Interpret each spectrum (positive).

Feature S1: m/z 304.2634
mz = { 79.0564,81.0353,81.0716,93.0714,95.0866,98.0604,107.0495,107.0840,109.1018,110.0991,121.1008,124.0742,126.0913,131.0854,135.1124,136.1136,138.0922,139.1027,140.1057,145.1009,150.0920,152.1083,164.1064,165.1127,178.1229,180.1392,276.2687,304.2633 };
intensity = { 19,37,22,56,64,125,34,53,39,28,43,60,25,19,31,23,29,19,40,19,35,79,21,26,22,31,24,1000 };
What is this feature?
Tentative composition C20H34NO+. This scan alone may not settle the call. Retention time: 511 s.

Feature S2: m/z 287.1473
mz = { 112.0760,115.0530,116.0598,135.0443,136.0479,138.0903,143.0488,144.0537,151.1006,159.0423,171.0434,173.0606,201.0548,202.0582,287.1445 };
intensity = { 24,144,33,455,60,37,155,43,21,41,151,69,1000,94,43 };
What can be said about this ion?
Tentative composition C17H20NO3+. What was isolated is the M+1 isotope of that ion. Estimated probability 0.64. Retention time: 514 s.

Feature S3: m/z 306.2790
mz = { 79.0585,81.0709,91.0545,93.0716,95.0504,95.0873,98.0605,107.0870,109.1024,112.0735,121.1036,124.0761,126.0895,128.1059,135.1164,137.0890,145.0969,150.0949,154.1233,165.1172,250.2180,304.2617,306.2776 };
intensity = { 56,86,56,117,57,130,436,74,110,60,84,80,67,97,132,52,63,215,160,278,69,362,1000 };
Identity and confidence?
The ion is C20H36NO+. This scan alone may not settle the call. Retention time: 515 s.

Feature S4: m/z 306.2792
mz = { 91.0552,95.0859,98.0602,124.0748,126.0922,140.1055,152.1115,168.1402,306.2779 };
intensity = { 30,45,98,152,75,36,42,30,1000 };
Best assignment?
A weak lead: FA 16:3 amide of isobutylamine, C20H35NO, [M+H]+. This scan alone may not settle the call. Estimated probability 0.64. Retention time: 520 s.
Fragment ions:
  306.2779: C20H36NO+ precursor
  126.0922: C7H12NO+
  124.0748: C7H10NO+
  98.0602: C5H8NO+
  95.0859: C7H11+
  91.0552: C7H7+

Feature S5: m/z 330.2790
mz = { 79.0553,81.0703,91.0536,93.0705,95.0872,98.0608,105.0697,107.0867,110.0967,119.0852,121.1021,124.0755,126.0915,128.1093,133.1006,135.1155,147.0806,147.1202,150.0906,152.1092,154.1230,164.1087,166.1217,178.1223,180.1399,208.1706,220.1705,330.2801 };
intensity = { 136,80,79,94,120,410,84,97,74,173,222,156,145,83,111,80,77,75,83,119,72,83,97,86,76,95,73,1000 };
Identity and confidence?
A weak lead: FA 18:4 amide of pyrrolidine, C22H35NO, [M+H]+. Estimated probability 0.79. Retention time: 521 s.
Fragment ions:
  330.2801: C22H36NO+ precursor
  220.1705: C14H22NO+
  178.1223: C11H16NO+
  166.1217: C10H16NO+
  154.1230: C9H16NO+
  150.0906: C9H12NO+
  147.0806: C10H11O+
  133.1006: C10H13+
  126.0915: C7H12NO+
  124.0755: C7H10NO+
  119.0852: C9H11+
  110.0967: C7H12N+
  105.0697: C8H9+
  98.0608: C5H8NO+
  93.0705: C7H9+
  91.0536: C7H7+
  81.0703: C6H9+

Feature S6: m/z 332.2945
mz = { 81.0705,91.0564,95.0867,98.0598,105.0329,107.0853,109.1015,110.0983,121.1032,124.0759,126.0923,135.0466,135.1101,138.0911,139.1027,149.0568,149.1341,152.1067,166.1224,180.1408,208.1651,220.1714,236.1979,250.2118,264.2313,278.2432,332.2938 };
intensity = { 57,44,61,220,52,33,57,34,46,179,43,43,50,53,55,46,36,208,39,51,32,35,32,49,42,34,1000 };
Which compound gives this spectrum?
Tentative composition C22H38NO+. Estimated probability 0.69. Retention time: 531 s.
Fragment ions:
  332.2938: C22H38NO+ precursor
  264.2313: C17H30NO+ loss of C5H8
  166.1224: C10H16NO+
  152.1067: C9H14NO+
  138.0911: C8H12NO+
  124.0759: C7H10NO+
  109.1015: C8H13+
  107.0853: C8H11+
  105.0329: C7H5O+
  98.0598: C5H8NO+
  81.0705: C6H9+

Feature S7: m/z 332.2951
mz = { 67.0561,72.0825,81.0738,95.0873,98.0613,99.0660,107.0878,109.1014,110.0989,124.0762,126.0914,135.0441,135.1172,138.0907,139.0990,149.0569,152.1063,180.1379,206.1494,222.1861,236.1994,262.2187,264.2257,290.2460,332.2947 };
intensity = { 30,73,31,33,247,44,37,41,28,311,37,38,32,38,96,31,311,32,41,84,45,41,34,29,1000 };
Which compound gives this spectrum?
Tentative composition C22H38NO+. Estimated probability 0.69. Retention time: 533 s.
Fragment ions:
  332.2947: C22H38NO+ precursor
  222.1861: C14H24NO+
  180.1379: C11H18NO+
  152.1063: C9H14NO+
  138.0907: C8H12NO+
  135.1172: C10H15+
  126.0914: C7H12NO+
  124.0762: C7H10NO+
  109.1014: C8H13+

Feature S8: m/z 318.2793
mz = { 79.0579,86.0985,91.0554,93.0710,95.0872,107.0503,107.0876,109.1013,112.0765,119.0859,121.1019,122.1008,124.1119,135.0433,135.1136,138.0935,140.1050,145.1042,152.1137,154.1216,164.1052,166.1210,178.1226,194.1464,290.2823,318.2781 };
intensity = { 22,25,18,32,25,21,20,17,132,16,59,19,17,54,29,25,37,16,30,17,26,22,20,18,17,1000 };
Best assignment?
Tentative composition C21H36NO+. Retention time: 535 s.

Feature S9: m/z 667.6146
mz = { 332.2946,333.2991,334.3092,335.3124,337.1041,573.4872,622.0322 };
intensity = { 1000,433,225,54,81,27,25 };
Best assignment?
A weak lead: FA 18:3 amide of isobutylamine, C22H39NO, [2M+H]+. This ion alone may not settle the call. Estimated probability 0.54. Retention time: 546 s.
Fragment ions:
  334.3092: C22H40NO+
  332.2946: C22H38NO+

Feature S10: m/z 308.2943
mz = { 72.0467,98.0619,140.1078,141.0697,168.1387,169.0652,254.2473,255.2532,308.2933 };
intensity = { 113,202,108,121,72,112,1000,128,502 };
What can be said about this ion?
Tentative composition C20H38NO+. Estimated probability 0.71. Retention time: 548 s.
Fragment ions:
  308.2933: C20H38NO+ precursor
  254.2473: C16H32NO+ loss of C4H6
  168.1387: C10H18NO+
  140.1078: C8H14NO+

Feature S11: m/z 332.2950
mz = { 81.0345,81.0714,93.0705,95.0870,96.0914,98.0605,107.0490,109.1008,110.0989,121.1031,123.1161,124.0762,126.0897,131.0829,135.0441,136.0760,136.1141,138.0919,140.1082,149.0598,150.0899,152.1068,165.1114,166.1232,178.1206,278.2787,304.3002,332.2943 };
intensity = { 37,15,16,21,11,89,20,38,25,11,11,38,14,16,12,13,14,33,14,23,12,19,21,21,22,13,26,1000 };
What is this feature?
Probably FA 18:3 amide of pyrrolidine, C22H37NO, as [M+H]+. Estimated probability 0.72. Retention time: 551 s.
Fragment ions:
  332.2943: C22H38NO+ precursor
  304.3002: C21H38N+ loss of CO
  166.1232: C10H16NO+
  152.1068: C9H14NO+
  138.0919: C8H12NO+
  136.0760: C8H10NO+
  124.0762: C7H10NO+
  123.1161: C9H15+
  109.1008: C8H13+
  107.0490: C7H7O+
  98.0605: C5H8NO+
  93.0705: C7H9+

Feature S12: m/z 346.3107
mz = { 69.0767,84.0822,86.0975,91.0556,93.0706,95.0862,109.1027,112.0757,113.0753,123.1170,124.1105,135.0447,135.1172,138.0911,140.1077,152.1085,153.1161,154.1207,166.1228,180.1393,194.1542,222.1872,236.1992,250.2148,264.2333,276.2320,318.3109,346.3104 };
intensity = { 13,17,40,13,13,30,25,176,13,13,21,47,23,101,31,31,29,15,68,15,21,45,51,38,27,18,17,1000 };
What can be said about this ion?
Tentative formulas, best first: C23H40NO+ 0.70. Top candidate: [M+H]+ of C23H39NO. Under C23H40NO+: assigned ions: 276.2320 C18H30NO+, 264.2333 C17H30NO+, 194.1542 C12H20NO+, 166.1228 C10H16NO+, 140.1077 C8H14NO+, 138.0911 C8H12NO+, 135.1172 C10H15+, 123.1170 C9H15+, 112.0757 C6H10NO+, 95.0862 C7H11+, 93.0706 C7H9+. Retention time: 552 s.

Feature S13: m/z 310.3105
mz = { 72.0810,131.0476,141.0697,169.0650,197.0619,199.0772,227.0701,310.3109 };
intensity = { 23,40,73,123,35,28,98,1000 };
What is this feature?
Small ions: 72.0810 C4H10N+. Retention time: 566 s.

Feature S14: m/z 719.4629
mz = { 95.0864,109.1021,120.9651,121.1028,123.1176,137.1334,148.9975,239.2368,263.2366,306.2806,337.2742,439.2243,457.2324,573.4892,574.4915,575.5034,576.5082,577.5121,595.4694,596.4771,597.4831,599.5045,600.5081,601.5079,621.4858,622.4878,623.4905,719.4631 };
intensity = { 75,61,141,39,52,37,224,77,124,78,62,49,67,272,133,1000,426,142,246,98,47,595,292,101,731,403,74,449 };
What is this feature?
Tentative composition C39H69NaO8P+. Estimated probability 0.64. Retention time: 576 s.
Fragment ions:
  719.4631: C39H69NaO8P+ precursor
  621.4858: C39H66NaO4+ loss of H3PO4
  595.4694: C37H64NaO4+
  573.4892: C37H65O4+
  457.2324: C21H39NaO7P+
  439.2243: C23H36O6P+
  337.2742: C21H37O3+
  263.2366: C18H31O+
  239.2368: C16H31O+
  148.9975: C2H7NaO4P+
  123.1176: C9H15+
  109.1021: C8H13+
  95.0864: C7H11+

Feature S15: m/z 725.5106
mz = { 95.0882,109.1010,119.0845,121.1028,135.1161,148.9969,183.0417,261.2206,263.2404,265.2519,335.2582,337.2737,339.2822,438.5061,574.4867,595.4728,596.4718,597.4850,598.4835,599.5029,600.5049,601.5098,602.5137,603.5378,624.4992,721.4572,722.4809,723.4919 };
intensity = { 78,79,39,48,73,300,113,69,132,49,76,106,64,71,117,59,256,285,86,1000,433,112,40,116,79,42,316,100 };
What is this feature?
Likely formula C41H73O8P ([M+H]+, ion C41H74O8P+). Estimated probability 0.84. Retention time: 583 s.
Structure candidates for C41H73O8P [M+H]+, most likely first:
  CCCCCC=CCC=CCCCCCCCC(=O)OCC(COP(=O)(O)OCC)OC(=O)CCCCCCCC=CCC=CCCCCC (30%)
  CCC=CCC=CCC=CCCCCCCCCCC(=O)OC(COC(=O)CCCCCCCC=CCCCCCC)COP(=O)(O)OCC (7%)
  CCCCC=CCC=CCCCCCCCC(=O)OCC(COP(=O)(O)OCC)OC(=O)CCCCCCCC=CCC=CCCCCCC (3%)
  none of these (60%)
Fragment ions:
  599.5029: C39H67O4+
  595.4728: C39H63O4+
  337.2737: C21H37O3+
  335.2582: C21H35O3+
  265.2519: C18H33O+
  261.2206: C18H29O+
  183.0417: C5H12O5P+
  135.1161: C10H15+
  109.1010: C8H13+

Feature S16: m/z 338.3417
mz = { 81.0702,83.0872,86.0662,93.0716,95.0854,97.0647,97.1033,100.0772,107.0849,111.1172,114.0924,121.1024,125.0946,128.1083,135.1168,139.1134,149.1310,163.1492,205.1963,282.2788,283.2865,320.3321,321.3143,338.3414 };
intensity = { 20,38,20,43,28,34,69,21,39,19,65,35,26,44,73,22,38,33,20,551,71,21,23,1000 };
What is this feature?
Likely formula C22H43NO ([M+H]+, ion C22H44NO+). This scan alone may not settle the call. Estimated probability 0.91. Retention time: 584 s.
Fragment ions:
  338.3414: C22H44NO+ precursor
  321.3143: C22H41O+ loss of NH3
  282.2788: C18H36NO+ loss of C4H8
  135.1168: C10H15+
  107.0849: C8H11+
  97.0647: C6H9O+
  95.0854: C7H11+

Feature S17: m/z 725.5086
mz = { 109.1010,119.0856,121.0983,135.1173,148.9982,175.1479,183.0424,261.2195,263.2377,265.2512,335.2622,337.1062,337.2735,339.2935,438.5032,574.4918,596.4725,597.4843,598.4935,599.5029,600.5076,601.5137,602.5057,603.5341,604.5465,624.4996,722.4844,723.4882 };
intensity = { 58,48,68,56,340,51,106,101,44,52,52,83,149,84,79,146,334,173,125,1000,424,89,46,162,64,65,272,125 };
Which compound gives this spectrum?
Likely formula C41H73O8P ([M+H]+, ion C41H74O8P+). Estimated probability 0.83. Retention time: 586 s.
Structure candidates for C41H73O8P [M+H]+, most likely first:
  CCCCCC=CCC=CCCCCCCCC(=O)OCC(COP(=O)(O)OCC)OC(=O)CCCCCCCC=CCC=CCCCCC (30%)
  CCC=CCC=CCC=CCCCCCCCCCC(=O)OC(COC(=O)CCCCCCCC=CCCCCCC)COP(=O)(O)OCC (7%)
  CCCCC=CCC=CCCCCCCCC(=O)OCC(COP(=O)(O)OCC)OC(=O)CCCCCCCC=CCC=CCCCCCC (3%)
  none of these (60%)
Fragment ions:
  603.5341: C39H71O4+
  599.5029: C39H67O4+
  598.4935: C39H66O4+•
  337.2735: C21H37O3+
  263.2377: C18H31O+
  183.0424: C5H12O5P+
  175.1479: C13H19+
  135.1173: C10H15+
  119.0856: C9H11+
  109.1010: C8H13+

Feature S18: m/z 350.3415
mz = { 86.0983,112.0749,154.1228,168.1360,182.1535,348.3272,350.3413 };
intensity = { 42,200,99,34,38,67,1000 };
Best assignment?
Probably FA 18:1 amide of piperidine, C23H43NO, as [M+H]+. Estimated probability 0.84. Retention time: 594 s.
Fragment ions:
  350.3413: C23H44NO+ precursor
  182.1535: C11H20NO+
  154.1228: C9H16NO+
  112.0749: C6H10NO+

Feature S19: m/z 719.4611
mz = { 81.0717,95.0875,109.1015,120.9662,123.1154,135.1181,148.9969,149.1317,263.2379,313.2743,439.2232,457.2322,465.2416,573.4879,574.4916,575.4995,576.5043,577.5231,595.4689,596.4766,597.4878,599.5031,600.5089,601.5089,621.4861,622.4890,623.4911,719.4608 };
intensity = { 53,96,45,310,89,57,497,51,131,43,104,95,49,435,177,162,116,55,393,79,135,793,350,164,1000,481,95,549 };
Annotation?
Likely formula C39H69O8P ([M+Na]+, ion C39H69NaO8P+). Likely class: Glycerophospholipids. Estimated probability 0.87. Retention time: 605 s.
Fragment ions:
  719.4608: C39H69NaO8P+ precursor
  621.4861: C39H66NaO4+ loss of H3PO4
  599.5031: C37H68NaO4+
  597.4878: C37H66NaO4+
  595.4689: C37H64NaO4+
  465.2416: C25H38O6P+
  457.2322: C21H39NaO7P+
  313.2743: C19H37O3+
  263.2379: C18H31O+
  149.1317: C11H17+
  148.9969: C2H7NaO4P+
  109.1015: C8H13+

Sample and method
Source given for the study: food metagenome
Mass spectrometer: maXis
This injection: extract: ethanol; method: dilution 5x
Project: GFOP - Food - Plate16 fruit/veg
